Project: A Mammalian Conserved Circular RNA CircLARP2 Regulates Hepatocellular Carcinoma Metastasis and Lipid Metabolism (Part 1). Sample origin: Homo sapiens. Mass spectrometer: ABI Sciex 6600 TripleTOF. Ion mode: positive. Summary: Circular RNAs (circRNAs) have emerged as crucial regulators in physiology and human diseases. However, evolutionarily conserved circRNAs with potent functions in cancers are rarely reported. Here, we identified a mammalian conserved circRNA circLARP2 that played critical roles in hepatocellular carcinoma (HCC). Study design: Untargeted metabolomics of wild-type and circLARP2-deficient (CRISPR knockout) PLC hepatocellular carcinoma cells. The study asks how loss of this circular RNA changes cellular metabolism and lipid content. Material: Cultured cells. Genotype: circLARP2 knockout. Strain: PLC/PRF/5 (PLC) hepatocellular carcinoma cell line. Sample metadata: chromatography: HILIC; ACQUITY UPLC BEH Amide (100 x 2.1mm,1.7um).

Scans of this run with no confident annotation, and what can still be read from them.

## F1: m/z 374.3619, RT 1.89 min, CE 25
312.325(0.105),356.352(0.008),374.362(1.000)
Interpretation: The ion is C22H48NO3+.

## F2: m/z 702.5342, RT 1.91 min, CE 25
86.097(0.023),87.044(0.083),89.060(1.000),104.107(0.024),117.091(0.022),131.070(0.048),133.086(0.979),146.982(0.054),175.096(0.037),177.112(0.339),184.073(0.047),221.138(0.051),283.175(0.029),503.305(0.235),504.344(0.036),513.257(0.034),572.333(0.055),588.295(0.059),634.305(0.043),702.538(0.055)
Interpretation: Likely formula C35H72O12 ([M+NH4]+, ion C35H76NO12+). Class: Organooxygen compounds. Estimated probability 0.84.
Structure candidates for C35H72O12 [M+NH4]+, most likely first: CCCCCCCCCCCCCOCCOCCOCCOCCOCCOCCOCCOCCOCCOCCOCCO (0.46); CC(C)CCCCCCCCCCOCCOCCOCCOCCOCCOCCOCCOCCOCCOCCOCCO (0.04); something else (0.50)
Assigned peaks: 87.044 = C4H7O2+; 89.060 = C4H9O2+; 131.070 = C6H11O3+; 133.086 = C6H13O3+; 177.112 = C8H17O4+; 221.138 = C10H21O5+; 503.305 = C22H47O12+; 702.538 = C35H76NO12+ precursor

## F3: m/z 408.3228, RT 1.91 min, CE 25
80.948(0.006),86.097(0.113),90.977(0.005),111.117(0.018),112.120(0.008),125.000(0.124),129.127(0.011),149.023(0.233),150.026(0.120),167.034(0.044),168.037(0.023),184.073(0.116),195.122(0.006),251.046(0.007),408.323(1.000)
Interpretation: The ion is C21H47NO4P+.

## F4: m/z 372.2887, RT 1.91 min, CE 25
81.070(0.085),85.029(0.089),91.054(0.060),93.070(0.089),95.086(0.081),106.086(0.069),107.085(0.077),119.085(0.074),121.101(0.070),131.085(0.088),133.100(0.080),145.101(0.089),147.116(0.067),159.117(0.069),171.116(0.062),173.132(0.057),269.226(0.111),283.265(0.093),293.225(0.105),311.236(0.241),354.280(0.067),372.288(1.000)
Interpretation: The ion is C24H38NO2+. Estimated probability 1.00.
Assigned peaks: 81.070 = C6H9+; 85.029 = C4H5O2+; 91.054 = C7H7+; 93.070 = C7H9+; 95.086 = C7H11+; 106.086 = C4H12NO2+; 107.085 = C8H11+; 119.085 = C9H11+; 121.101 = C9H13+; 131.085 = C10H11+; 133.100 = C10H13+; 145.101 = C11H13+; 147.116 = C11H15+; 159.117 = C12H15+; 171.116 = C13H15+; 173.132 = C13H17+; 269.226 = C20H29+; 354.280 = C24H36NO+ (loss of H2O); 372.288 = C24H38NO2+ precursor

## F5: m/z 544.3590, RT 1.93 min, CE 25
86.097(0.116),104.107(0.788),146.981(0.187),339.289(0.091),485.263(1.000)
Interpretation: Low-mass fragments fit 104.107 C5H14NO+, 86.097 C5H12N+. Commonly read as 104.107 (choline), though other structures fit. No confident formula. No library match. The spectrum may be mixed.

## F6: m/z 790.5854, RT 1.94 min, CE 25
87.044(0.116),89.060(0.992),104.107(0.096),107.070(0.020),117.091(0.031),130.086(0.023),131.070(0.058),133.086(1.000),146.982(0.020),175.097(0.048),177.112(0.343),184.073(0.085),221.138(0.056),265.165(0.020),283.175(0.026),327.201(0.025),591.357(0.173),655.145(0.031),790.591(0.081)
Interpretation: Likely formula C39H80O14 ([M+NH4]+, ion C39H84NO14+). Class: Organooxygen compounds. Estimated probability 0.76.
Structure candidates for C39H80O14 [M+NH4]+, most likely first: CCCCCCCCCCCCCOCCOCCOCCOCCOCCOCCOCCOCCOCCOCCOCCOCCOCCO (0.30); CCCCCCCCCCCC(C)OCCOCCOCCOCCOCCOCCOCCOCCOCCOCCOCCOCCOCCO (in silico) (0.04); CC(C)CCCCCCCCCCOCCOCCOCCOCCOCCOCCOCCOCCOCCOCCOCCOCCOCCO (0.04); something else (0.62)
Assigned peaks: 87.044 = C4H7O2+; 89.060 = C4H9O2+; 131.070 = C6H11O3+; 133.086 = C6H13O3+; 175.097 = C8H15O4+; 177.112 = C8H17O4+; 221.138 = C10H21O5+; 790.591 = C39H84NO14+ precursor

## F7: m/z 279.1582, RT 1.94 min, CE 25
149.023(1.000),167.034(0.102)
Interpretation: Best ion formula, uncertain: C16H23O4+. Estimated probability 0.89.
Structure candidates for C16H22O4 [M+H]+, most likely first: O=C1CCC2(CC1)OOC1(O2)C2CC3CC(C2)CC1C3 (0.13); Dibutyl phthalate, CCCCOC(=O)c1ccccc1C(=O)OCCCC (0.04); Diisobutyl phthalate, CC(C)COC(=O)c1ccccc1C(=O)OCC(C)C (0.03); something else (0.80)
Assigned peaks: 149.023 = C8H5O3+; 167.034 = C8H7O4+

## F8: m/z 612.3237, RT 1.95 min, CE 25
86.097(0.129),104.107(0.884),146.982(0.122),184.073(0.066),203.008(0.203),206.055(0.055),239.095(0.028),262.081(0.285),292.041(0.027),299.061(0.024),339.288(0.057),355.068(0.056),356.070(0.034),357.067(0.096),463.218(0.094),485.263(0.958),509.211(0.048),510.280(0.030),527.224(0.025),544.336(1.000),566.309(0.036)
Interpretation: Low-mass fragments fit 104.107 C5H14NO+, 86.097 C5H12N+. Commonly read as 104.107 (choline), though other structures fit. No confident formula. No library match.

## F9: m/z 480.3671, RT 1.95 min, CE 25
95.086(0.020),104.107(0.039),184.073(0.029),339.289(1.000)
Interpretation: Best ion formula, uncertain: C28H50NO5+. Estimated probability 0.84. The spectrum may be mixed.
Assigned peaks: 339.289 = C21H39O3+

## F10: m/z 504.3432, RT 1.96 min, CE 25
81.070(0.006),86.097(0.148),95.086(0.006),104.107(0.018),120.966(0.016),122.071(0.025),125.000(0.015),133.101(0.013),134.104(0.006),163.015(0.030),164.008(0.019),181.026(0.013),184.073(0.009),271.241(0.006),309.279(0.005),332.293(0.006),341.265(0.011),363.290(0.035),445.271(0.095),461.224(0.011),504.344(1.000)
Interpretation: Best ion formula, uncertain: C26H51NO6P+. Class: Glycerophospholipids. Estimated probability 0.84.
Assigned peaks: 86.097 = C5H12N+; 95.086 = C7H11+; 104.107 = C5H14NO+; 125.000 = C2H6O4P+; 133.101 = C10H13+; 163.015 = C5H8O4P+; 181.026 = C5H10O5P+; 184.073 = C5H15NO4P+; 363.290 = C23H39O3+; 445.271 = C23H42O6P+ (loss of C3H9N); 504.344 = C26H51NO6P+ precursor

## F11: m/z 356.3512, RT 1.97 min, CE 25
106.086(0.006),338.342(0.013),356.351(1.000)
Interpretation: Best ion formula, uncertain: C22H46NO2+. A better scan would help confirm this. Estimated probability 0.86.
Assigned peaks: 338.342 = C22H44NO+ (loss of H2O); 356.351 = C22H46NO2+ precursor

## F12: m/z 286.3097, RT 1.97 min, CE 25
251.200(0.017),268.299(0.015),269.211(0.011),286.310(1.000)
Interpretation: The ion is C18H40NO+. A better scan would help confirm this.

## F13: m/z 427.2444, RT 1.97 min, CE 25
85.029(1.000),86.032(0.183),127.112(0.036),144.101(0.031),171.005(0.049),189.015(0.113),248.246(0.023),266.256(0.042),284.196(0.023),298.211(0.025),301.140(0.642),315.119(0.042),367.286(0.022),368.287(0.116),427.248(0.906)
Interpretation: Likely formula C24H36O5 ([M+Na]+, ion C24H36NaO5+). Estimated probability 0.80. The spectrum may be mixed.
Structure candidates for C24H36O5 [M+Na]+, most likely first: 2-O-octanoyl 1-O-octyl benzene-1,2-dicarboxylate, CCCCCCCCOC(=O)c1ccccc1C(=O)OC(=O)CCCCCCC (0.18); something else (0.82)
Assigned peaks: 85.029 = C4H5O2+; 189.015 = C8H6NaO4+; 301.140 = C16H22NaO4+; 427.248 = C24H36NaO5+ precursor

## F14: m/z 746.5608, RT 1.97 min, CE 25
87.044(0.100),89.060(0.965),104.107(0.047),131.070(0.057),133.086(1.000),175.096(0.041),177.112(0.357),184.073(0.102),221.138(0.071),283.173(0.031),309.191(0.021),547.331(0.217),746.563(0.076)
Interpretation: Best ion formula, uncertain: C37H80NO13+. Estimated probability 0.66.
Structure candidates for C37H76O13 [M+NH4]+, most likely first: CCCCCCCCCCCCCOCCOCCOCCOCCOCCOCCOCCOCCOCCOCCOCCOCCO (0.16); CCCCCCCCCCCC(C)OCCOCCOCCOCCOCCOCCOCCOCCOCCOCCOCCOCCO (in silico) (0.06); something else (0.78)
Assigned peaks: 87.044 = C4H7O2+; 89.060 = C4H9O2+; 131.070 = C6H11O3+; 133.086 = C6H13O3+; 175.096 = C8H15O4+; 177.112 = C8H17O4+; 184.073 = C9H12O4+•; 221.138 = C10H21O5+; 547.331 = C24H51O13+; 746.563 = C37H80NO13+ precursor

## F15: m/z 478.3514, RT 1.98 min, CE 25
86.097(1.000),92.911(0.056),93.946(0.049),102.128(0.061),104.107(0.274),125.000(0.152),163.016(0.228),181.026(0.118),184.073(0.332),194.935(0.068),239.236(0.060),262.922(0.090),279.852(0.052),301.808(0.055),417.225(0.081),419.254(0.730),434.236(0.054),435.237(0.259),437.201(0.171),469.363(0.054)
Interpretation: Low-mass fragments fit 104.107 C5H14NO+, 102.128 C6H16N+, 86.097 C5H12N+. Commonly read as 104.107 (choline), though other structures fit. No confident formula. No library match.

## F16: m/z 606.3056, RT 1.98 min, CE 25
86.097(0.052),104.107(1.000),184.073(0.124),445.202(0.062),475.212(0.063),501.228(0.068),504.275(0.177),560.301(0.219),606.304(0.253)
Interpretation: Precursor loses CH2O2 to 560.301. Formula candidates: C35H44NO8+ 0.66. Top candidate: [M+H]+ of C35H43NO8. Assuming C35H44NO8+: peaks explained: 560.301 C34H42NO6+, 504.275 C31H38NO5+, 501.228 C31H33O6+, 475.212 C29H31O6+, 445.202 C28H29O5+, 104.107 C5H14NO+, 86.097 C5H12N+. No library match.

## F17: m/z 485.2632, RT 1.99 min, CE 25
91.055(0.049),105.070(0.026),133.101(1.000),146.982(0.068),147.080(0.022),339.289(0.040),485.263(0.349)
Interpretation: Best ion formula, uncertain: C23H43NaO7P+. This ion alone may not settle the call. Estimated probability 0.56. The spectrum may be mixed.
Assigned peaks: 91.055 = C7H7+; 133.101 = C10H13+; 146.982 = C2H5NaO4P+; 339.289 = C21H39O3+; 485.263 = C23H43NaO7P+ precursor

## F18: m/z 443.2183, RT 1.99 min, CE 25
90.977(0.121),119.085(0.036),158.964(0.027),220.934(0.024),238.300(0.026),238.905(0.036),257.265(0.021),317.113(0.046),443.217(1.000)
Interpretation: The ion is C24H36KO5+. This ion alone may not settle the call.

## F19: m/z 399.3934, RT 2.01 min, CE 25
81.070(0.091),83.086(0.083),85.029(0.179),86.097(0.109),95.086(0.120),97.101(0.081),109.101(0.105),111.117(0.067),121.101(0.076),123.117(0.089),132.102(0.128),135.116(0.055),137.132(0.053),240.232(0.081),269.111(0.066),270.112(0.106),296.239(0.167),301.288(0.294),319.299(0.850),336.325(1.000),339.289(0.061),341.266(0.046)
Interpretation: Low-mass fragments fit 135.116 C10H15+, 132.102 C6H14NO2+, 123.117 C9H15+, 121.101 C9H13+, 111.117 C8H15+, 109.101 C8H13+, 97.101 C7H13+, 95.086 C7H11+, 86.097 C5H12N+, 85.029 C4H5O2+, 83.086 C6H11+. No confident formula. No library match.

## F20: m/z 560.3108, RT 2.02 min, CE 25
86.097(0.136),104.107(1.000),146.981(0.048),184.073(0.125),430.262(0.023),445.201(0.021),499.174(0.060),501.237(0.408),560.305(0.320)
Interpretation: Likely the lipid LPC 18:1 (C26H52NO7P, [M+K]+). Estimated probability 0.87.
Assigned peaks: 86.097 = C5H12N+; 104.107 = C5H14NO+; 501.237 = C23H43KO7P+ (loss of C3H9N); 560.305 = C26H52KNO7P+ precursor

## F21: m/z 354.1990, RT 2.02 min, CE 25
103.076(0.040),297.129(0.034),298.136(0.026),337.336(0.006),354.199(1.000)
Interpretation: Best ion formula, uncertain: C21H28N3S+.

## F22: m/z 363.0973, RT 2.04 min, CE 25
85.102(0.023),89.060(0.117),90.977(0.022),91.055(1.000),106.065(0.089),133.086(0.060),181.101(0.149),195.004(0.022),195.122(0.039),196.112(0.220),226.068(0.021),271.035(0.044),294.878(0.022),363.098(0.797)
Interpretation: Likely formula C21H18N2S2 ([M+H]+, ion C21H19N2S2+). Estimated probability 0.86.
Structure candidates for C21H18N2S2 [M+H]+, most likely first: c1ccc(CN(Cc2ccccc2)Sc2nc3ccccc3s2)cc1 (0.24); something else (0.76)
Assigned peaks: 91.055 = C7H7+; 106.065 = C7H8N+; 181.101 = C14H13+; 196.112 = C14H14N+; 271.035 = C14H11N2S2+ (loss of C7H8); 363.098 = C21H19N2S2+ precursor
